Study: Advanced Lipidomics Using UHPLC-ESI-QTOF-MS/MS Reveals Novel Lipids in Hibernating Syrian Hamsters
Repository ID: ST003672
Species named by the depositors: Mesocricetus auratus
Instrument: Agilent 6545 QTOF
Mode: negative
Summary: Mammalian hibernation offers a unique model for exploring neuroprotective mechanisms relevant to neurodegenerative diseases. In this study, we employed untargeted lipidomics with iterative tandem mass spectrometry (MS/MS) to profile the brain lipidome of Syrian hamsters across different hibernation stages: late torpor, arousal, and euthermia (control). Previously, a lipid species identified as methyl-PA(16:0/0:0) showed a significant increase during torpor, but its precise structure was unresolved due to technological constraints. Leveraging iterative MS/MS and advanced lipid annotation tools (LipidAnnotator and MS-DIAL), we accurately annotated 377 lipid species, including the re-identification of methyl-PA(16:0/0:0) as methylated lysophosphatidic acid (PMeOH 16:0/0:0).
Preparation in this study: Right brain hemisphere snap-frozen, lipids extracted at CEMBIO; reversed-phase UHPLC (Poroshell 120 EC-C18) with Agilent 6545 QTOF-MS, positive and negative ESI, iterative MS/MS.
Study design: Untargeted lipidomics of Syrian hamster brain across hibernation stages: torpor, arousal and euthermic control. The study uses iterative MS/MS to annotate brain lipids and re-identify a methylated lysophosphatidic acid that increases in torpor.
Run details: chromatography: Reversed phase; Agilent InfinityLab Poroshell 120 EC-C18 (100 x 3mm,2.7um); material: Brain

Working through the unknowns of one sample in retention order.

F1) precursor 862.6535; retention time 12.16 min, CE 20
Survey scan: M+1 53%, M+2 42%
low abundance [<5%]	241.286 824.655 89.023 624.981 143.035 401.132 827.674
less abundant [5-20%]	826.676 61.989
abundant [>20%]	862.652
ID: Composition C48H93ClNO9-; not identified further. Another ion of the same compound would help confirm this.

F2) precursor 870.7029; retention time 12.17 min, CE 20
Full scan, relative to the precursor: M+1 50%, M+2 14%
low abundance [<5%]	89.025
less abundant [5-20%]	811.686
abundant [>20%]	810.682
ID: Probably HexCer 42:1;O2, C48H93NO8, as [M+CH3COO]-. Confidence 0.76.
Annotated peaks: 810.682 C48H92NO8- (C2H4O2 lost)

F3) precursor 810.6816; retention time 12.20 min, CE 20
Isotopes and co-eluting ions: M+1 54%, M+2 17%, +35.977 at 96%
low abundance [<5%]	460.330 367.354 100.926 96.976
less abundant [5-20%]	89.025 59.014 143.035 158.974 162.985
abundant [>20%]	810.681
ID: A weak lead: HexCer 42:1;O2, C48H93NO8, [M-H]-. Confidence 0.62.
Annotated peaks: 810.681 C48H92NO8- precursor | 143.035 C6H7O4- | 89.025 C3H5O3- | 59.014 C2H3O2-

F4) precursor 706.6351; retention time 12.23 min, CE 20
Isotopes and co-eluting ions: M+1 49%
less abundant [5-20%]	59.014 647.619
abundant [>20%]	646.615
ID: A weak lead: Cer 42:2;O2, C42H81NO3, [M+CH3COO]-. Confidence 0.68.
Annotated peaks: 646.615 C42H80NO3- (C2H4O2 lost) | 59.014 C2H3O2-

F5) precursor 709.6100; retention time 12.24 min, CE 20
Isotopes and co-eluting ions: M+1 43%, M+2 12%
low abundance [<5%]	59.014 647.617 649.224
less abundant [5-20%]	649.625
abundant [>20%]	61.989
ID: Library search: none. Tentative formulas, best first: C42H81N2O6-, score 0.31.

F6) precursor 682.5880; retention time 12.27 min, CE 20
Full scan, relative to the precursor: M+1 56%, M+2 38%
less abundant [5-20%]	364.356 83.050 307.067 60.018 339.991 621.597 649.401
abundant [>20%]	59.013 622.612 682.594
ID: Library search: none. Tentative formulas, best first: C42H81ClNO3-, score 0.21. Low-mass fragments fit 83.050 C5H7O-, 59.013 C2H3O2-.

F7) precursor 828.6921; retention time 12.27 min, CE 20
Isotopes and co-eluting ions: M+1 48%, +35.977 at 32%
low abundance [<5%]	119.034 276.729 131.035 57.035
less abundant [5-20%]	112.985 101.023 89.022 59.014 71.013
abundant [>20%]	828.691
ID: Best ion formula, uncertain: C48H94NO9-.

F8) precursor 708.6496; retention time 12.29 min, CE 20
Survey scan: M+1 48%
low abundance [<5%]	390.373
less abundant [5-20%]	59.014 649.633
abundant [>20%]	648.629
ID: Probably Cer 42:1;O2, C42H83NO3, as [M+CH3COO]-. Confidence 0.72.
Annotated peaks: 648.629 C42H82NO3- (C2H4O2 lost) | 59.014 C2H3O2-

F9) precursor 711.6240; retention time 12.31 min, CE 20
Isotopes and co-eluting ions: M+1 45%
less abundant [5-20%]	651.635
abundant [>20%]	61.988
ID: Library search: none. Tentative formulas, best first: C42H83N2O6-, score 0.61.

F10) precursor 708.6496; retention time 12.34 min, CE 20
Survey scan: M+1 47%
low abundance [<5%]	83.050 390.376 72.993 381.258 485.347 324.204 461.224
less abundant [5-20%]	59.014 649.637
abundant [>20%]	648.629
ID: A weak lead: Cer 42:1;O2, C42H83NO3, [M+CH3COO]-. Confidence 0.70.
Annotated peaks: 648.629 C42H82NO3- (C2H4O2 lost) | 59.014 C2H3O2-

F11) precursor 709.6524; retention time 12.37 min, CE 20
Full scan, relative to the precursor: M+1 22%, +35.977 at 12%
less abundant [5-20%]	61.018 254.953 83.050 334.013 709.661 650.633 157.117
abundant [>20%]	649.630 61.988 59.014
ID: Composition C44H86NO5-; not identified further. What was isolated is the M+1 isotope of that ion.

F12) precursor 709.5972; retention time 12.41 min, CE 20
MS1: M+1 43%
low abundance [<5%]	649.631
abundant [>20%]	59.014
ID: Best ion formula, uncertain: C43H81O7-. Confidence 0.83.
Annotated peaks: 59.014 C2H3O2-

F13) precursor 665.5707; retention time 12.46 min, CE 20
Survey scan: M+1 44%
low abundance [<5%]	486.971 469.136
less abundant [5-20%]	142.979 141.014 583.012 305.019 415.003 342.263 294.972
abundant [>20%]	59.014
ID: Best ion formula, uncertain: C41H77O6-.
Annotated peaks: 59.014 C2H3O2-

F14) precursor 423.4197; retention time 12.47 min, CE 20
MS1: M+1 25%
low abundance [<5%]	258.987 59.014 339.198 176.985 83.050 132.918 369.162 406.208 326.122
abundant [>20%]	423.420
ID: Best ion formula, uncertain: C28H55O2-.

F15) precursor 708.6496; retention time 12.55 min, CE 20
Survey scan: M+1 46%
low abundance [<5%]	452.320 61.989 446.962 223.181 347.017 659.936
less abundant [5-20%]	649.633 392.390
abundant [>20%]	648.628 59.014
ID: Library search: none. Tentative formulas, best first: C44H86NO5-, score 0.85. Top candidate: [M+CH3COO]- of C42H83NO3. If C44H86NO5-: fragment formulas: 648.628 C42H82NO3-, 392.390 C26H50NO-, 59.014 C2H3O2-. Precursor loses C2H4O2 to 648.628.

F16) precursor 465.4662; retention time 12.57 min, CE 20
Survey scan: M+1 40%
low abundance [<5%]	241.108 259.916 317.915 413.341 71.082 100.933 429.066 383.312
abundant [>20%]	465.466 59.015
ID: Best ion formula, uncertain: C31H61O2-. This scan alone may not settle the call. Confidence 0.87.
Annotated peaks: 465.466 C31H61O2- precursor | 59.015 C2H3O2-

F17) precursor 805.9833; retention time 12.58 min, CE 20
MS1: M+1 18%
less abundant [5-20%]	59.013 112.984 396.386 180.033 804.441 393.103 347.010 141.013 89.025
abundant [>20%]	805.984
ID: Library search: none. No confident formula. Low-mass fragments fit 89.025 C3H5O3-, 59.013 C2H3O2-. Possible markers: 89.025 (lactate).

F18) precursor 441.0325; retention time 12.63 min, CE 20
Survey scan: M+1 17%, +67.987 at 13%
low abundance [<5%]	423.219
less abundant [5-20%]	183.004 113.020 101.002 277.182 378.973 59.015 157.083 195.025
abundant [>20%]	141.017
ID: Probably not a sample metabolite as such: magnesium adduct ion, MgC16H16NO10Cl-. Confidence 0.52.

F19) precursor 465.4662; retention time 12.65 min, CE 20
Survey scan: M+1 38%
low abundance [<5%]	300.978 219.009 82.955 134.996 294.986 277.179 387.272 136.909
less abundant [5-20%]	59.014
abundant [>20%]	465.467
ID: Best ion formula, uncertain: C31H61O2-.

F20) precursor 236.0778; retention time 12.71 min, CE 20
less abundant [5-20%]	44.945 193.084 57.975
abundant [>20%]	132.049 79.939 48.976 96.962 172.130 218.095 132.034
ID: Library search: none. Tentative formulas, best first: C9H18NO2S2-, score 0.45.

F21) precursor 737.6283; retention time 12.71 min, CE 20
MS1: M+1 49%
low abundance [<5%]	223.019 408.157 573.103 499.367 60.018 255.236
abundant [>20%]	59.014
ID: Best ion formula, uncertain: C45H85O7-. Confidence 0.87.
Annotated peaks: 59.014 C2H3O2-

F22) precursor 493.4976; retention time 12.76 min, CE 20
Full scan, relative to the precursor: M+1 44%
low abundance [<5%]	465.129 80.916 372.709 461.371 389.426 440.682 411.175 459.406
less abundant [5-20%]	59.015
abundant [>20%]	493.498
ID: Best ion formula, uncertain: C33H65O2-. Confidence 0.73.
Annotated peaks: 493.498 C33H65O2- precursor | 59.015 C2H3O2-

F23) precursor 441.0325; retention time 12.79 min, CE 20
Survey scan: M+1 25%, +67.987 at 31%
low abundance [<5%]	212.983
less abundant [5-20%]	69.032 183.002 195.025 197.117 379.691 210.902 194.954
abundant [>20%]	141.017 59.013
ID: Probably not a sample metabolite as such: magnesium adduct ion, MgC16H16NO10Cl-. Confidence 0.52.

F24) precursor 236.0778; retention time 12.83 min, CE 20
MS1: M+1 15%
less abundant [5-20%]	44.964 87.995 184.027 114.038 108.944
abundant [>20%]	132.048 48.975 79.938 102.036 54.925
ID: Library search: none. Tentative formulas, best first: C9H18NO2S2-, score 0.19.

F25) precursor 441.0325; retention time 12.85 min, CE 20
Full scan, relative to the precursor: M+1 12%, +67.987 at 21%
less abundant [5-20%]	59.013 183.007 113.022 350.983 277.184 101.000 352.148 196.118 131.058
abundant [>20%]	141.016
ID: Probably not a sample metabolite as such: magnesium adduct ion, MgC16H16NO10Cl-. Confidence 0.52.

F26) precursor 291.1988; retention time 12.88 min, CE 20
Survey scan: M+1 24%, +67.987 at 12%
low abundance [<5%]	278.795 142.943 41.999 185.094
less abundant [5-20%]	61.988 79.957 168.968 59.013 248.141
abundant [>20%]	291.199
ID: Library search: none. No confident formula. Low-mass fragments fit 59.013 C2H3O2-.

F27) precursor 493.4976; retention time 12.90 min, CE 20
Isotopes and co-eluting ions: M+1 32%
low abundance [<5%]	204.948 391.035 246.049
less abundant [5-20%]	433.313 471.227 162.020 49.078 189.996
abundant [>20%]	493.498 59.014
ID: Best ion formula, uncertain: C33H65O2-.

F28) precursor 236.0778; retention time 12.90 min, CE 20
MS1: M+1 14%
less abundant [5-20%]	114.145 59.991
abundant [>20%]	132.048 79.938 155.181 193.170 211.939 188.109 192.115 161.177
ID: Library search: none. No confident formula.

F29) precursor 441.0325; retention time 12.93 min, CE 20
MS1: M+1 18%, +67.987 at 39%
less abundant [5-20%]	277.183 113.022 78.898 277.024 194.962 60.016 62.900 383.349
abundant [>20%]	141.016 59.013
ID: Probably not a sample metabolite as such: magnesium adduct ion, MgC16H16NO10Cl-. Confidence 0.52.

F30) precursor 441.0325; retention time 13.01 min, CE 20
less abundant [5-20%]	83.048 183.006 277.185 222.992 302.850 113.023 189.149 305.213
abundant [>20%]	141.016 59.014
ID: Probably not a sample metabolite as such: magnesium adduct ion, MgC16H16NO10Cl-. Confidence 0.52.
